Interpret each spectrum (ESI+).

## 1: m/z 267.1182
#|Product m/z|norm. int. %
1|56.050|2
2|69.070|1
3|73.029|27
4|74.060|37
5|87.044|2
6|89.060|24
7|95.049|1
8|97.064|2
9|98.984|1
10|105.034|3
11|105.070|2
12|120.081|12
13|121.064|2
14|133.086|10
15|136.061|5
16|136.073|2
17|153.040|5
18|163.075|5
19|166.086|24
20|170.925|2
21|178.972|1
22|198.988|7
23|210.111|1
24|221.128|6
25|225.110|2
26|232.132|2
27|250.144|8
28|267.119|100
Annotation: Small ions: 120.081 C8H10N+, 105.070 C8H9+, 89.060 C4H9O2+, 87.044 C4H7O2+, 74.060 C3H8NO+, 73.029 C3H5O2+, 56.050 C3H6N+. Commonly read as 120.081 (phenylalanine immonium), 89.060 (polyethylene glycol unit), though other structures fit. Candidate ion formulas, none certain: C9H19N2O7+ 0.09. Retention 68 s.

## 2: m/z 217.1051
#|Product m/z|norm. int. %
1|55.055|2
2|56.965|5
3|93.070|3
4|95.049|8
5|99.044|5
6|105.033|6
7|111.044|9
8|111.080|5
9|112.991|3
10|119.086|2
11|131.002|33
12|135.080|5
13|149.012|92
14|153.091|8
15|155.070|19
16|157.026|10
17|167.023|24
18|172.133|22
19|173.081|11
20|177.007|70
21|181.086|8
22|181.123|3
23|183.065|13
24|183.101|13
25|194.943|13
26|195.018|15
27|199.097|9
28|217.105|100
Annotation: Ion formula probably C9H14N4NaO+. This scan alone may not settle the call. Some main peaks are unassigned, so the spectrum may be mixed. Retention 70 s.

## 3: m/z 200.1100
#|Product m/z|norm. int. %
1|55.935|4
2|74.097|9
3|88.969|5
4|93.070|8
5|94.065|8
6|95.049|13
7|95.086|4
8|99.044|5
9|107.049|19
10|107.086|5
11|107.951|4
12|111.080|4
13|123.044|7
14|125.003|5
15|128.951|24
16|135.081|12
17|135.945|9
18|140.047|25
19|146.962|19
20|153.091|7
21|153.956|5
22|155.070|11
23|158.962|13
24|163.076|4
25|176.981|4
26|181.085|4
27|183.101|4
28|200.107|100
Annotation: C13H14NO+; most likely C13H13NO as [M+H]+. No structure assigned. Retention 70 s.

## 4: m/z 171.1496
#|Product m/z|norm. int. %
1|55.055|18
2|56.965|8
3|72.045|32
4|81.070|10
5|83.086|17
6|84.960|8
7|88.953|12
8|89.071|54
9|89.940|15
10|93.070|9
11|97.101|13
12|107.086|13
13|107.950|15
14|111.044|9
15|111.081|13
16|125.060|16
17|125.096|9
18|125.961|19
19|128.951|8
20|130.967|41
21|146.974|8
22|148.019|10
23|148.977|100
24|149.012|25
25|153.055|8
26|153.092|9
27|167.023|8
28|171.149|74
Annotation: Ion formula probably C9H19N2O+. Retention 71 s.

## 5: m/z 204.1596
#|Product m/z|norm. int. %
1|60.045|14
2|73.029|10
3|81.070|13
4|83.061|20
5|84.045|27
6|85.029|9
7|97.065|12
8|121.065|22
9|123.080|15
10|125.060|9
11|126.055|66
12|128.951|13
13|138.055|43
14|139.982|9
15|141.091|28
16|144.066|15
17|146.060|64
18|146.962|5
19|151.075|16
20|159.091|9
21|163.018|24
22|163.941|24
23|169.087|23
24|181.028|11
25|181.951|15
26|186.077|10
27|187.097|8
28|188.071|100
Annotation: Ion formula probably C10H22NO3+. This scan alone may not settle the call. Some main peaks are unassigned, so the spectrum may be mixed. Retention 72 s.

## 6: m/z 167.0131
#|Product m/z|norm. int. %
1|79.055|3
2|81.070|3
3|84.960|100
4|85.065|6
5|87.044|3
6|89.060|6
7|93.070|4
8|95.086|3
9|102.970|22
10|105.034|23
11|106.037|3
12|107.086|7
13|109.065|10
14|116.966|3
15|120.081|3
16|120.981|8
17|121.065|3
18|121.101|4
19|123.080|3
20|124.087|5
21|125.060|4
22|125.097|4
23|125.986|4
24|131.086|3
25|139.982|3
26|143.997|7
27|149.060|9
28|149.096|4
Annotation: Likely inorganic or metal-containing ion. This scan alone may not settle the call. Retention 74 s.

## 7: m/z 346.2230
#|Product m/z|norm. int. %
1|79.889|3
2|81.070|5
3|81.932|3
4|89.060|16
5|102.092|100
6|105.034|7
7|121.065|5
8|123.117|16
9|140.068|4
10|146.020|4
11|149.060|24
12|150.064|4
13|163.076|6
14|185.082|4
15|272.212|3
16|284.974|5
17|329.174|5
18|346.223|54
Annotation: Ion formula probably C17H32NO6+. Retention 74 s.
Fragment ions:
81.070 C6H9+
89.060 C4H9O2+
102.092 C5H12NO+
105.034 C7H5O+
121.065 C8H9O+
123.117 C9H15+
149.060 C9H9O2+
163.076 C10H11O2+
346.223 C17H32NO6+ (precursor)

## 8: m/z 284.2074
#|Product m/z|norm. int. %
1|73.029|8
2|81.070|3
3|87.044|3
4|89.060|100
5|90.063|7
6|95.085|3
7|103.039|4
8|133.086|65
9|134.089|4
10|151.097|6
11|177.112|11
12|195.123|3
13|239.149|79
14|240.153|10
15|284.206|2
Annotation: [M+NH4]+ of C12H26O6; best candidate, uncertain: 3,6,9,12,15-Pentaoxaheptadecan-1-ol, CCOCCOCCOCCOCCOCCO. Class: Organooxygen compounds. Retention 74 s.
Fragment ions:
73.029 C3H5O2+
89.060 C4H9O2+
133.086 C6H13O3+
151.097 C6H15O4+
239.149 C10H23O6+ (loss of C2H7N)
284.206 C12H30NO6+ (precursor)
Ranked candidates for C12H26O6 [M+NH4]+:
3,6,9,12,15-Pentaoxaheptadecan-1-ol, CCOCCOCCOCCOCCOCCO (55%)
other (45%)

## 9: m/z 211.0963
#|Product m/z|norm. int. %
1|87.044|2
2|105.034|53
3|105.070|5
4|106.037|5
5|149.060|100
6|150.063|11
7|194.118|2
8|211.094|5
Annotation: Tentatively 2-(2-Hydroxyethoxy)ethyl benzoate, O=C(OCCOCCO)c1ccccc1 or a related isomer (C11H14O4, [M+H]+). Class: Benzene and substituted derivatives. Retention 74 s.
Fragment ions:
105.034 C7H5O+
105.070 C8H9+
149.060 C9H9O2+ (loss of C2H6O2)
211.094 C11H15O4+ (precursor)
Ranked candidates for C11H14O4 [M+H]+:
2-(2-Hydroxyethoxy)ethyl benzoate, O=C(OCCOCCO)c1ccccc1 (44%)
other (56%)

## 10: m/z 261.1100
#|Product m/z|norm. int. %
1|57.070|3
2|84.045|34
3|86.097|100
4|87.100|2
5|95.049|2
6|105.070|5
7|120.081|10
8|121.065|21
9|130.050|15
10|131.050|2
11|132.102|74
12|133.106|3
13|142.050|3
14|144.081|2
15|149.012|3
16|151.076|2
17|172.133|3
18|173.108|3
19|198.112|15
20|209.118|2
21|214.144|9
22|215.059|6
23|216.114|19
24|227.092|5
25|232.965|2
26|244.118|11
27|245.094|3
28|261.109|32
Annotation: Small ions: 130.050 C5H8NO3+, 120.081 C8H10N+, 105.070 C8H9+, 86.097 C5H12N+, 84.045 C4H6NO+. Commonly read as 86.097 (leucine or isoleucine immonium), 84.045 (glutamate or glutamine fragment), though other structures fit. Retention 74 s.

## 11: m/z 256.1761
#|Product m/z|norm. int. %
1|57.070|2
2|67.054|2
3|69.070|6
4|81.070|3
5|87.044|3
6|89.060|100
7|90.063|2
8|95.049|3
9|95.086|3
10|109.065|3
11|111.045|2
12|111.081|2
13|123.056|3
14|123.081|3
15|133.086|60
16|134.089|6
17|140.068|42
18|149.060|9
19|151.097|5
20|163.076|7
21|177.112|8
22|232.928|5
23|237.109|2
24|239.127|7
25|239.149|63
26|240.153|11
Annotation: Likely pentaethylene glycol, OCCOCCOCCOCCOCCO (C10H22O6, [M+NH4]+). Class: Organooxygen compounds. Retention 75 s.
Fragment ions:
69.070 C5H9+
89.060 C4H9O2+ from *CCOCCO
133.086 C6H13O3+ from *CCOCCOCCO
151.097 C6H15O4+ from *OCCOCCOCCO
177.112 C8H17O4+ from *CCOCCOCCOCCO
239.149 C10H23O6+ (loss of NH3)
Ranked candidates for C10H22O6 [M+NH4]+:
pentaethylene glycol, OCCOCCOCCOCCOCCO (80%)
other (20%)

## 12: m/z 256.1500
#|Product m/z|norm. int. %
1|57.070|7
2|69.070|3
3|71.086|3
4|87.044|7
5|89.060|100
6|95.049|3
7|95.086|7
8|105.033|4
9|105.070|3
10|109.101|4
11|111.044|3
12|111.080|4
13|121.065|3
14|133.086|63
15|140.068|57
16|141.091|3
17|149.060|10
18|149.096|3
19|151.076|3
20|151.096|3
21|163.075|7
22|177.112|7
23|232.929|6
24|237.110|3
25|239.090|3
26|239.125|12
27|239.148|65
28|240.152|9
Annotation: Small ions: 89.060 C4H9O2+, 87.044 C4H7O2+, 57.070 C4H9+. Commonly read as 89.060 (polyethylene glycol unit), though other structures fit. Candidate ion formulas, none certain: C8H22N3O6+ 0.10. Retention 75 s.

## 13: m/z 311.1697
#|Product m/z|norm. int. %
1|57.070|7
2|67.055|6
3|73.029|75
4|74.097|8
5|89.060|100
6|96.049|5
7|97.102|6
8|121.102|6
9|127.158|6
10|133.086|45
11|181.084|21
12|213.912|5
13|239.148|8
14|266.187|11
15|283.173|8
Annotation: Tentatively O=COCCOCCOCCOCCOCCOCCO or a related isomer (C13H26O8, [M+H]+). Class: Carboxylic acids and derivatives. Retention 75 s.
Fragment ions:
57.070 C4H9+
67.055 C5H7+
73.029 C3H5O2+
89.060 C4H9O2+
97.102 C7H13+
121.102 C9H13+
133.086 C6H13O3+
239.148 C10H23O6+ (loss of C3H4O2)
Ranked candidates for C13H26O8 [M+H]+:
O=COCCOCCOCCOCCOCCOCCO (40%)
O=C(O)CCOCCOCCOCCOCCOCCO (3%)
other (57%)

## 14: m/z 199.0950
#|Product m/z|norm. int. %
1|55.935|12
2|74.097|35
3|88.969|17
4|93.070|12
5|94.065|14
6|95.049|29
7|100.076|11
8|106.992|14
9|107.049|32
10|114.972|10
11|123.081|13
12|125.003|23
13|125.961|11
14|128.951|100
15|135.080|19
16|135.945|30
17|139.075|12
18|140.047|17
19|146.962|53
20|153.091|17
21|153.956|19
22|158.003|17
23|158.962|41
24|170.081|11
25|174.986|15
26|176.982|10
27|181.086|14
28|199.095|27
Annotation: Small ions: 94.065 C6H8N+, 93.070 C7H9+. Retention 76 s.

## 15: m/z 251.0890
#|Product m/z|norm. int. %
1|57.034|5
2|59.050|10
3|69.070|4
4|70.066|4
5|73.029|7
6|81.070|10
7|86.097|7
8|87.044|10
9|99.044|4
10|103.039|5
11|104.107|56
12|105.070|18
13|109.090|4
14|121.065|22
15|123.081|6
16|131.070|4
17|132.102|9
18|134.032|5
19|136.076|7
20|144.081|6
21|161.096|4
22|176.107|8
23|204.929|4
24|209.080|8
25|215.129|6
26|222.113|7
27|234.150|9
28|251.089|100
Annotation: Mass differences fit C2H2O to 209.080. Small ions: 144.081 C10H10N+, 132.102 C6H14NO2+, 123.081 C8H11O+, 105.070 C8H9+, 104.107 C5H14NO+, 103.039 C4H7O3+, 87.044 C4H7O2+, 86.097 C5H12N+, 81.070 C6H9+, 73.029 C3H5O2+, 70.066 C4H8N+, 69.070 C5H9+, 59.050 C3H7O+, 57.034 C3H5O+. Commonly read as 104.107 (choline), though other structures fit. Retention 77 s.

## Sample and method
Source: Homo sapiens
Acquired on: Q Exactive
Sample metadata: extract: ethanol-water (9:1); method: C18 reverse phase, positive ESI, Q Exactive; material: feces; time: day 6
MassIVE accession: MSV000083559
